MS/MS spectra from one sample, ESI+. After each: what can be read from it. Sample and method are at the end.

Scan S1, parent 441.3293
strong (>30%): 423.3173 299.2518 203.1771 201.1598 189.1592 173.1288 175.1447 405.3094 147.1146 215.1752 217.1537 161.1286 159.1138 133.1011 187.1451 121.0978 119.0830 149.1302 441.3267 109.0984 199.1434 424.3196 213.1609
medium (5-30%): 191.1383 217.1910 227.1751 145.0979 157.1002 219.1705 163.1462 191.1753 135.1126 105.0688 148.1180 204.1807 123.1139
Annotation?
Losses from the precursor: H2O to 423.3173, 2 H2O to 405.3094. Fragments with one fitting formula: 133.1011 C10H13+. Elutes at 362 s.

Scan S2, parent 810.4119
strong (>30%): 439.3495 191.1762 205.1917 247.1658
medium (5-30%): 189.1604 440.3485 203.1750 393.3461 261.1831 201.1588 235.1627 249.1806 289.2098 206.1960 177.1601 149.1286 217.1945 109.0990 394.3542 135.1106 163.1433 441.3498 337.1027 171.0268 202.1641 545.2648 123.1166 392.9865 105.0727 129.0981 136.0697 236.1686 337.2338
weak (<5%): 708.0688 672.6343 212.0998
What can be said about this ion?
Fragments with one fitting formula: 163.1433 C7H19N2O2+, 123.1166 C9H15+. Elutes at 365 s.

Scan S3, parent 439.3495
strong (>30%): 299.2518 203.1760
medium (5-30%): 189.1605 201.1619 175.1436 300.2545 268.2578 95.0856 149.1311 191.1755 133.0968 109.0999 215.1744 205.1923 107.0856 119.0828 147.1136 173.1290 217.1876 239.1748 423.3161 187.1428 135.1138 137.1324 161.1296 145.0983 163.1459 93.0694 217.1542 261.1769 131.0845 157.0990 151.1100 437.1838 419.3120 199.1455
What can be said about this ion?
Fragments with one fitting formula: 137.1324 C10H17+, 107.0856 C8H11+, 95.0856 C7H11+, 93.0694 C7H9+. Elutes at 363 s.

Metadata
Sample origin: Mus musculus
Instrument: impact
Method: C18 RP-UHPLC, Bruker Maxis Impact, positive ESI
Extract: methanol-water (1:1)
Health: healthy
Material: caecum tissue
Study: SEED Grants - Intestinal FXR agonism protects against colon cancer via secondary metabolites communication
Keywords: SEED Grants, Mouse, GNPS, Metabolomics
MassIVE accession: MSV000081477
